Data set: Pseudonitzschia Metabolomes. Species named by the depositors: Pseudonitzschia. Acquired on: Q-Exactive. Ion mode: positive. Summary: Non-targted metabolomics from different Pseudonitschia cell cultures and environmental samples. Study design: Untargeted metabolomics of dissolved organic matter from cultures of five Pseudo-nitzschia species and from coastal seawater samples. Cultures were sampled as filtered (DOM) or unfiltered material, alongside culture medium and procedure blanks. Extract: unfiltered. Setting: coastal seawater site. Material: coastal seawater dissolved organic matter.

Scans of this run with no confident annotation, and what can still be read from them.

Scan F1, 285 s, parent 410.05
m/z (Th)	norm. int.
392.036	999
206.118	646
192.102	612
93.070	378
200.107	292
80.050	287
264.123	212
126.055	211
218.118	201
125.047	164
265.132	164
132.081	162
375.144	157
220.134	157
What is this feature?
Fragments with one fitting formula: 132.081 C9H10N+, 93.070 C7H9+, 80.050 C5H6N+.

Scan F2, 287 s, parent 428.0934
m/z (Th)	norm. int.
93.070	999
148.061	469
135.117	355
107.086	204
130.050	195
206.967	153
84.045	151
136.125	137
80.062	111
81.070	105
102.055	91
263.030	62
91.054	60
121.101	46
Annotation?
Fragments with one fitting formula: 135.117 C10H15+, 130.050 C5H8NO3+, 107.086 C8H11+, 102.055 C4H8NO2+, 93.070 C7H9+, 91.054 C7H7+, 84.045 C4H6NO+, 81.070 C6H9+. Commonly read as 84.045 (glutamate or glutamine fragment), though other structures fit.

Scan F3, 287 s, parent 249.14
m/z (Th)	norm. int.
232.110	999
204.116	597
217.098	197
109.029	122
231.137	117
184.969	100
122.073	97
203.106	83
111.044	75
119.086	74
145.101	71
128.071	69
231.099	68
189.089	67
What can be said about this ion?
Fragments with one fitting formula: 145.101 C11H13+, 119.086 C9H11+.

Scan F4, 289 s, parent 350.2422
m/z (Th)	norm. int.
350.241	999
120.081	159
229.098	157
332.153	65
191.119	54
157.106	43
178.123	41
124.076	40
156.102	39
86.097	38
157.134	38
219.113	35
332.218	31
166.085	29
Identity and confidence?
Fragments with one fitting formula: 157.134 C8H17N2O+, 124.076 C7H10NO+, 120.081 C8H10N+, 86.097 C5H12N+. Commonly read as 120.081 (phenylalanine immonium), 86.097 (leucine or isoleucine immonium), though other structures fit.

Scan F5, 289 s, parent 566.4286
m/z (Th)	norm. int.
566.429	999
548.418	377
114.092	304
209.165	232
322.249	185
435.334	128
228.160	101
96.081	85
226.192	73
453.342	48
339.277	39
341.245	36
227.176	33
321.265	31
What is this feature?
Fragments with one fitting formula: 96.081 C6H10N+.

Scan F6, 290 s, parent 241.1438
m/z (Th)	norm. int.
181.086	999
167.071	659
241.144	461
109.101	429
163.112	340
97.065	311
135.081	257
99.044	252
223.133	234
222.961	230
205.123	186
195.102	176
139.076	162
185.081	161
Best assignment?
Fragments with one fitting formula: 109.101 C8H13+.

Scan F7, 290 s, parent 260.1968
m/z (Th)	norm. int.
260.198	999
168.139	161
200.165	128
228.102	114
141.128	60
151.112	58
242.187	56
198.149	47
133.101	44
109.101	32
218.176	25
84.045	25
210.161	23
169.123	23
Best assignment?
Fragments with one fitting formula: 109.101 C8H13+, 84.045 C4H6NO+. Commonly read as 84.045 (glutamate or glutamine fragment), though other structures fit.

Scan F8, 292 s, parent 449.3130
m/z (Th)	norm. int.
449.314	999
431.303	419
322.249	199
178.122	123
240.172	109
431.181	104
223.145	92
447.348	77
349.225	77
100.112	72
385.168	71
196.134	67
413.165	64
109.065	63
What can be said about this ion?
Fragments with one fitting formula: 100.112 C6H14N+.

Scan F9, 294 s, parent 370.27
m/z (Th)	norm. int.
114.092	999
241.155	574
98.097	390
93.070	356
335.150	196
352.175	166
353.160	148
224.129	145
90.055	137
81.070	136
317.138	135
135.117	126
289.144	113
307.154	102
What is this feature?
Fragments with one fitting formula: 135.117 C10H15+, 98.097 C6H12N+, 93.070 C7H9+, 90.055 C3H8NO2+, 81.070 C6H9+.

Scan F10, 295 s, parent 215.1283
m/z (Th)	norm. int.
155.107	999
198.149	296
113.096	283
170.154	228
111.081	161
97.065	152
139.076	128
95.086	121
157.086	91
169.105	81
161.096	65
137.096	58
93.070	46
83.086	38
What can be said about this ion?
Fragments with one fitting formula: 95.086 C7H11+.

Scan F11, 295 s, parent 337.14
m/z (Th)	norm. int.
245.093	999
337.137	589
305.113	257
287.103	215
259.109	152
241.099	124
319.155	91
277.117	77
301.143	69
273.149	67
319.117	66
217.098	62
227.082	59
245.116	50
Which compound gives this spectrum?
Unknown.

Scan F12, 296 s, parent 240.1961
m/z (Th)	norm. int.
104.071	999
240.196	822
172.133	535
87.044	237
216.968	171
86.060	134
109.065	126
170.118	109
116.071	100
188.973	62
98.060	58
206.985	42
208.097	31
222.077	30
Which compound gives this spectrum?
Fragments with one fitting formula: 116.071 C5H10NO2+, 104.071 C4H10NO2+, 87.044 C4H7O2+, 86.060 C4H8NO+.

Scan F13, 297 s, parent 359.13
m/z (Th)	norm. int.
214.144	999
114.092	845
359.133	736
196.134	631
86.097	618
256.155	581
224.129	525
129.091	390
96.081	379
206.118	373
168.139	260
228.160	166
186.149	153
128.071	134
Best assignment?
Fragments with one fitting formula: 96.081 C6H10N+, 86.097 C5H12N+. Commonly read as 86.097 (leucine or isoleucine immonium), though other structures fit.

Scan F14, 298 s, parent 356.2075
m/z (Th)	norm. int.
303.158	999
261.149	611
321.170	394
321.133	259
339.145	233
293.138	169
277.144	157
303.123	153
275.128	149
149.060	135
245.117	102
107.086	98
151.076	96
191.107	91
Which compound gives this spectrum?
Fragments with one fitting formula: 107.086 C8H11+.

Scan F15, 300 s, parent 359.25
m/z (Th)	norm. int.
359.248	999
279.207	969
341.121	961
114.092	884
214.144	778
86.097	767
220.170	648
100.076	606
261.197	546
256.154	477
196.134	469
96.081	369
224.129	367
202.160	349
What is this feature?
Fragments with one fitting formula: 96.081 C6H10N+, 86.097 C5H12N+. Commonly read as 86.097 (leucine or isoleucine immonium), though other structures fit.

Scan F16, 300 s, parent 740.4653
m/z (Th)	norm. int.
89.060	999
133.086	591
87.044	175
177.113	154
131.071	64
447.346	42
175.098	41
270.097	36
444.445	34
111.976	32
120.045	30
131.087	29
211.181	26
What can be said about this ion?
Fragments with one fitting formula: 131.071 C6H11O3+, 89.060 C4H9O2+, 87.044 C4H7O2+. Commonly read as 89.060 (polyethylene glycol unit), though other structures fit.

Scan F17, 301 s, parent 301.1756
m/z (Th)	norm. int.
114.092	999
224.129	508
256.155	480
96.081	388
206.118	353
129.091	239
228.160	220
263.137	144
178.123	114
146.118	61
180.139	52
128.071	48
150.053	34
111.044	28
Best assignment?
Fragments with one fitting formula: 146.118 C7H16NO2+, 96.081 C6H10N+.

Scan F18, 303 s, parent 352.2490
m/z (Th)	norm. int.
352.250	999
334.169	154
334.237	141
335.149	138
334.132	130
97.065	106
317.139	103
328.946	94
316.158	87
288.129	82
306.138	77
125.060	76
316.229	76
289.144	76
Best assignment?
Fragments with one fitting formula: 125.060 C7H9O2+.

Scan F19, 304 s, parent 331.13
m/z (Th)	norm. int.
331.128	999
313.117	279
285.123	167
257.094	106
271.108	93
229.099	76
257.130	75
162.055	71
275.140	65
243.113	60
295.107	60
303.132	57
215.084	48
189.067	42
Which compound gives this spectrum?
No annotation.

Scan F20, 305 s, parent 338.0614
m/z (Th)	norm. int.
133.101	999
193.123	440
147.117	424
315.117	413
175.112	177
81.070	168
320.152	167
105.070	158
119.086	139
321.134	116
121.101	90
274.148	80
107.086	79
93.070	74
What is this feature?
Fragments with one fitting formula: 133.101 C10H13+, 121.101 C9H13+, 119.086 C9H11+, 107.086 C8H11+, 105.070 C8H9+, 93.070 C7H9+, 81.070 C6H9+.

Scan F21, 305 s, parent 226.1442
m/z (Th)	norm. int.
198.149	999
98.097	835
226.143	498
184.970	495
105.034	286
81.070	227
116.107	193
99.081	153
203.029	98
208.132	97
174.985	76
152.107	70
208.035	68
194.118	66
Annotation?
Fragments with one fitting formula: 98.097 C6H12N+, 81.070 C6H9+.

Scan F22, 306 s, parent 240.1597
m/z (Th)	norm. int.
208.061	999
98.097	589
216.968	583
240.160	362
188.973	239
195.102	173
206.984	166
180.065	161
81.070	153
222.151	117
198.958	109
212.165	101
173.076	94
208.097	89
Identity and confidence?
Fragments with one fitting formula: 98.097 C6H12N+, 81.070 C6H9+.

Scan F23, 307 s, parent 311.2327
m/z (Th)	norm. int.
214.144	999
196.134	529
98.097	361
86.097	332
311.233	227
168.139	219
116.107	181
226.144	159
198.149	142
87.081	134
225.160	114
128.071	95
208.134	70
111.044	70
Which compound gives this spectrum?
Fragments with one fitting formula: 98.097 C6H12N+, 86.097 C5H12N+. Commonly read as 86.097 (leucine or isoleucine immonium), though other structures fit.

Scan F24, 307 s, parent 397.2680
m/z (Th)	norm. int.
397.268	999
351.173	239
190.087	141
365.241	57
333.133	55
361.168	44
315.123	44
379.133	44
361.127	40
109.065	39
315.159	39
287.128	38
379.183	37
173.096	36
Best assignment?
Not annotated.

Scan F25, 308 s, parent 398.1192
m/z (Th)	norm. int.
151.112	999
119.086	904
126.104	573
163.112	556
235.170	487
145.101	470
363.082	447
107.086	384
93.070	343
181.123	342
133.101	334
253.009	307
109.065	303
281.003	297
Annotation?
Fragments with one fitting formula: 145.101 C11H13+, 133.101 C10H13+, 119.086 C9H11+, 107.086 C8H11+, 93.070 C7H9+.

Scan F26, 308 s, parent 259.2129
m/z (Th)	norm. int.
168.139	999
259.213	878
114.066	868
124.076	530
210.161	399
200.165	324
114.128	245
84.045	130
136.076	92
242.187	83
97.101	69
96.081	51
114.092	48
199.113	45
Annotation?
Fragments with one fitting formula: 114.128 C7H16N+, 97.101 C7H13+, 96.081 C6H10N+, 84.045 C4H6NO+.

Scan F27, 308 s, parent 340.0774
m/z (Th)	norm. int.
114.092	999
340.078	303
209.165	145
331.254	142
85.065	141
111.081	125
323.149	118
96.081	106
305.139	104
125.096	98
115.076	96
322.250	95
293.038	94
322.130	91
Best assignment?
Fragments with one fitting formula: 96.081 C6H10N+.

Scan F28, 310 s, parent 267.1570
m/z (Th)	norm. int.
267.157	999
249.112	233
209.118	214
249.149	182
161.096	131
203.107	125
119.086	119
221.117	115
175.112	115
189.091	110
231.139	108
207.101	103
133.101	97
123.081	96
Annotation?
No confident match or formula.

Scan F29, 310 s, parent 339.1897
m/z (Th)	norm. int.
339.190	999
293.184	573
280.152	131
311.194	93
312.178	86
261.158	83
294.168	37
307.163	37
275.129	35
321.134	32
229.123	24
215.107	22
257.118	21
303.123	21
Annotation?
Not annotated.
